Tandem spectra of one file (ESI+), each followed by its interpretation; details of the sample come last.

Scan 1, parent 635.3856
- below 4%: 178.123, 230.740
- 4-15%: 87.045 [C4H7O2+], 131.071 [C6H11O3+]
- 15-50%: 177.112 [C8H17O4+]
- above 50% of base peak: 89.060 [C4H9O2+], 133.086 [C6H13O3+]
Assignment: [M+H]+ of C28H58O15, probably HO-PEG14-OH, OCCOCCOCCOCCOCCOCCOCCOCCOCCOCCOCCOCCOCCOCCO. Likely class: Organooxygen compounds. Eluted at 3.2 min.
Structure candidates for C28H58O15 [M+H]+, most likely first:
- HO-PEG14-OH, OCCOCCOCCOCCOCCOCCOCCOCCOCCOCCOCCOCCOCCOCCO 0.83
- something else 0.17

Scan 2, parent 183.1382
- 4-15%: 69.071 [C5H9+], 72.938, 83.050 [C5H7O+], 85.065 [C5H9O+], 91.055 [C7H7+], 109.065 [C7H9O+], 119.086 [C9H11+], 121.102, 123.081 [C8H11O+], 135.117 [C10H15+]
- 15-50%: 55.055 [C4H7+], 67.055 [C5H7+], 71.050 [C4H7O+], 79.055 [C6H7+], 83.086 [C6H11+], 105.071 [C8H9+], 107.086 [C8H11+], 131.975, 137.132 [C10H17+], 141.983, 147.117 [C11H15+], 159.969, 165.128 [C11H17O+]
- above 50% of base peak: 81.071 [C6H9+], 95.086 [C7H11+], 113.964, 118.968, 183.138 [C11H19O2+ (precursor)]
Assignment: Ion C11H19O2+, likely [M+H]+ of C11H18O2; structure open. Eluted at 4.3 min.

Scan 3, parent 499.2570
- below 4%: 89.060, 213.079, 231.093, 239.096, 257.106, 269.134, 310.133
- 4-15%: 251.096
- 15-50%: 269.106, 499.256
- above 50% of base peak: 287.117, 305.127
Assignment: Tentative formulas, best first: C29H36N2NaO4+ 0.26. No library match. Eluted at 4.6 min.

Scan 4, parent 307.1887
- below 4%: 55.055 [C4H7+], 67.055 [C5H7+], 69.071 [C5H9+], 79.055 [C6H7+], 81.071 [C6H9+], 91.055 [C7H7+], 93.070 [C7H9+], 95.050 [C6H7O+], 95.086 [C7H11+], 97.065 [C6H9O+], 109.102 [C8H13+], 111.044 [C6H7O2+], 111.080 [C7H11O+], 119.086 [C9H11+], 121.102, 135.045 [C8H7O2+], 145.101 [C11H13+], 213.055, 222.744, 247.170 [C16H23O2+], 247.205, 261.185, 275.222, 279.196
- 4-15%: 121.028 [C7H5O2+], 289.181, 289.234
- above 50% of base peak: 307.188 [C16H28NaO4+ (precursor)]
Assignment: The ion is C16H28NaO4+. This ion alone may not settle the call. Eluted at 4.8 min.

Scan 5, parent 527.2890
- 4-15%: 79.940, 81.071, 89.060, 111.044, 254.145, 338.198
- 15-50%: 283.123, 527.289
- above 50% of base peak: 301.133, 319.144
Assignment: Small ions: 111.044 C6H7O2+, 89.060 C4H9O2+. No formula scored well. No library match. Eluted at 4.9 min.

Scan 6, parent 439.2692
- 4-15%: 69.034 [C4H5O+], 81.070 [C6H9+], 83.050 [C5H7O+], 93.070 [C7H9+], 95.086 [C7H11+], 111.045 [C6H7O2+], 119.086 [C9H11+], 121.102, 129.055 [C6H9O3+], 131.086 [C10H11+], 133.102 [C10H13+], 135.081 [C9H11O+], 145.102 [C11H13+], 149.096 [C10H13O+], 159.117 [C12H15+], 163.112 [C11H15O+], 171.117 [C13H15+], 177.128 [C12H17O+], 189.127 [C13H17O+], 229.196 [C17H25+], 239.179, 293.213 [C18H29O3+], 421.259
- 15-50%: 173.133 [C13H17+], 247.206 [C17H27O+], 257.190 [C18H25O+], 439.270 [C24H39O7+ (precursor)]
- above 50% of base peak: 275.201
Assignment: Ion formula probably C24H39O7+. Eluted at 5.2 min.

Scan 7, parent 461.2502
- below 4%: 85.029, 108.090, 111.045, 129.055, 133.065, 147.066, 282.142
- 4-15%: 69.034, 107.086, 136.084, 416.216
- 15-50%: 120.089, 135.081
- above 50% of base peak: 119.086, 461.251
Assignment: Small ions: 135.081 C9H11O+, 119.086 C9H11+, 107.086 C8H11+. No formula scored well. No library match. Eluted at 5.5 min.

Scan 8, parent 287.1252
- 4-15%: 57.026, 57.071 [C4H9+], 69.071 [C5H9+], 79.055 [C6H7+], 81.071 [C6H9+], 84.960, 95.086 [C7H11+], 115.076 [C6H11O2+], 123.117, 133.102 [C10H13+], 191.107 [C12H15O2+], 240.910
- above 50% of base peak: 287.125 [C15H20NaO4+ (precursor)]
Assignment: Ion formula probably C15H20NaO4+. This spectrum alone may not be enough to confirm it. Eluted at 5.5 min.

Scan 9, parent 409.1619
- below 4%: 63.026, 69.034 [C4H5O+], 69.910, 83.050 [C5H7O+], 123.117, 129.055 [C6H9O3+], 309.116, 327.126
- 4-15%: 345.135 [C19H21O6+]
- above 50% of base peak: 409.163 [C22H26NaO6+ (precursor)]
Assignment: Ion formula probably C22H26NaO6+. Eluted at 5.6 min.
Structure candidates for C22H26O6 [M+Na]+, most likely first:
- C=C1CC(OC(=O)C(C)=CC)C2C(=C)C(=O)OC2C2C(=C)C(OC(C)=O)CC12 0.11
- something else 0.89

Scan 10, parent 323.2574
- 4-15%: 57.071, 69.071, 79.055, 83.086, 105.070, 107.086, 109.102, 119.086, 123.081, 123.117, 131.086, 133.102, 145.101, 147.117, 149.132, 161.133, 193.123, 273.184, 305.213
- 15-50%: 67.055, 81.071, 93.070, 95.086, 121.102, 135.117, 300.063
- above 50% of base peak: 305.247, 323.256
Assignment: Small ions: 161.133 C12H17+, 135.117 C10H15+, 133.102 C10H13+, 123.081 C8H11O+, 119.086 C9H11+, 109.102 C8H13+, 107.086 C8H11+, 105.070 C8H9+, 95.086 C7H11+, 93.070 C7H9+, 83.086 C6H11+, 81.071 C6H9+, 79.055 C6H7+, 69.071 C5H9+, 67.055 C5H7+. No formula scored well. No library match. Eluted at 5.9 min.

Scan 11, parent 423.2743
- 4-15%: 55.055 [C4H7+], 57.034 [C3H5O+], 81.034 [C5H5O+], 83.086 [C6H11+], 93.070 [C7H9+], 105.070 [C8H9+], 119.086 [C9H11+], 121.101, 133.101 [C10H13+], 135.117 [C10H15+], 147.117 [C11H15+], 149.133 [C11H17+], 161.133 [C12H17+], 165.127 [C11H17O+], 231.211, 259.206 [C18H27O+], 341.141
- 15-50%: 69.034 [C4H5O+], 81.071 [C6H9+], 83.050 [C5H7O+], 95.086 [C7H11+], 111.044 [C6H7O2+], 129.055 [C6H9O3+], 151.112 [C10H15O+], 249.221, 359.152, 423.273 [C24H39O6+ (precursor)]
- above 50% of base peak: 277.217 [C18H29O2+]
Assignment: Ion formula probably C24H39O6+. Eluted at 6.0 min.

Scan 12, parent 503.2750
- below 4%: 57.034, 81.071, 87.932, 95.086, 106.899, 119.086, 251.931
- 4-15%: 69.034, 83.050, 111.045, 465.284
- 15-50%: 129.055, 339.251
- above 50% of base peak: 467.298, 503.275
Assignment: Small ions: 129.055 C6H9O3+, 111.045 C6H7O2+, 83.050 C5H7O+. No formula scored well. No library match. Eluted at 6.2 min.

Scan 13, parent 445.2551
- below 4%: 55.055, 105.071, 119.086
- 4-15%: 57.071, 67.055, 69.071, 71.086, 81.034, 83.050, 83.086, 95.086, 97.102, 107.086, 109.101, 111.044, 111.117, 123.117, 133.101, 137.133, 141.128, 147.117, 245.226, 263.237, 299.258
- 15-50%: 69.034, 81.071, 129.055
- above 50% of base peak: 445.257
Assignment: Small ions: 147.117 C11H15+, 141.128 C9H17O+, 137.133 C10H17+, 133.101 C10H13+, 129.055 C6H9O3+, 119.086 C9H11+, 111.117 C8H15+, 111.044 C6H7O2+, 109.101 C8H13+, 107.086 C8H11+, 105.071 C8H9+, 97.102 C7H13+, 95.086 C7H11+, 83.086 C6H11+, 83.050 C5H7O+, 81.071 C6H9+, 81.034 C5H5O+, 71.086 C5H11+, 69.071 C5H9+, 69.034 C4H5O+. Tentative formulas, best first: C21H37N2O8+ 0.10. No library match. Eluted at 6.3 min.

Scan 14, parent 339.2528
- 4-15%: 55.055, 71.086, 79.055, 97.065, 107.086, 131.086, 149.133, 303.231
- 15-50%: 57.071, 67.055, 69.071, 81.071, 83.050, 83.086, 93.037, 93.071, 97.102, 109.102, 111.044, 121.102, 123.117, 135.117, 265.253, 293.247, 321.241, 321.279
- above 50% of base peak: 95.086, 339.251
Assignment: Losses from the precursor: C2H2O3 to 265.253. Small ions: 149.133 C11H17+, 131.086 C10H11+, 111.044 C6H7O2+, 109.102 C8H13+, 107.086 C8H11+, 97.102 C7H13+, 97.065 C6H9O+, 95.086 C7H11+, 93.071 C7H9+, 83.086 C6H11+, 83.050 C5H7O+, 81.071 C6H9+, 79.055 C6H7+, 69.071 C5H9+, 67.055 C5H7+. No formula scored well. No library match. Eluted at 6.3 min.

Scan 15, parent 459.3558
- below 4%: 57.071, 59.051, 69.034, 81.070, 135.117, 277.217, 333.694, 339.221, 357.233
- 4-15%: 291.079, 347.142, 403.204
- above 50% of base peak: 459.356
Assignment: Small ions: 135.117 C10H15+, 81.070 C6H9+, 69.034 C4H5O+. No formula scored well. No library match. Eluted at 6.4 min.

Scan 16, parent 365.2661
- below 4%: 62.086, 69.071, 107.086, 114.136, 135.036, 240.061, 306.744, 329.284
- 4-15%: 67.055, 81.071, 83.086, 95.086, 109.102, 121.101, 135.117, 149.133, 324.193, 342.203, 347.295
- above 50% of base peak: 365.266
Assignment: Small ions: 149.133 C11H17+, 135.117 C10H15+, 109.102 C8H13+, 107.086 C8H11+, 95.086 C7H11+, 83.086 C6H11+, 81.071 C6H9+, 69.071 C5H9+, 67.055 C5H7+. No formula scored well. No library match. Eluted at 6.6 min.

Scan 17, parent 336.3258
- 4-15%: 114.091 [C6H12NO+], 119.086 [C9H11+], 128.107 [C7H14NO+], 149.133 [C11H17+]
- 15-50%: 55.055 [C4H7+], 57.071 [C4H9+], 67.055 [C5H7+], 71.086 [C5H11+], 93.070 [C7H9+], 107.086 [C8H11+], 111.045, 111.081 [C7H11O+], 111.117 [C8H15+], 121.101, 123.117, 133.102 [C10H13+], 135.117 [C10H15+], 137.133 [C10H17+], 161.133 [C12H17+], 301.289
- above 50% of base peak: 69.071 [C5H9+], 81.071 [C6H9+], 83.086 [C6H11+], 95.086 [C7H11+], 97.102 [C7H13+], 109.102 [C8H13+], 319.300 [C22H39O+], 336.328 [C22H42NO+ (precursor)]
Assignment: Tentatively the lipid FA 22:2 amide (C22H41NO, [M+H]+). Eluted at 6.6 min.

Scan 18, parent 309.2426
- below 4%: 91.055, 105.070, 107.086, 119.086, 123.081, 135.117
- 4-15%: 67.055 [C5H7+], 69.071 [C5H9+], 81.071 [C6H9+], 83.086 [C6H11+], 93.070 [C7H9+], 95.086 [C7H11+], 97.065 [C6H9O+], 109.102 [C8H13+], 121.102, 123.117, 133.101 [C10H13+], 147.117 [C11H15+], 151.112 [C10H15O+], 161.133 [C12H17+], 165.128 [C11H17O+], 179.143 [C12H19O+], 231.211 [C17H27+], 249.222 [C17H29O+], 259.206 [C18H27O+], 295.227 [C18H31O3+]
- 15-50%: 309.244 [C19H33O3+ (precursor)]
- above 50% of base peak: 277.217 [C18H29O2+]
Assignment: Likely the lipid FA 18:3;O methyl ester (C19H32O3, [M+H]+). Eluted at 7.0 min.

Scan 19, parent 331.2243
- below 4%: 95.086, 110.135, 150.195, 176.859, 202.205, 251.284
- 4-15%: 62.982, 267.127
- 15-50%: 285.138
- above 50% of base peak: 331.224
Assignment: Ion formula probably C19H32NaO3+. This ion alone may not settle the call. Eluted at 7.5 min.

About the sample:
Species: Homo sapiens
Acquired on: Q Exactive
Sample metadata: method: C18 reverse phase, positive mode, Q Exactive; material: cerebrospinal fluid; extract: methanol-water (4:1); clinical group: healthy
Study: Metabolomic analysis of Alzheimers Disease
Tags: Alzheimer's, Plasma, CSF
MassIVE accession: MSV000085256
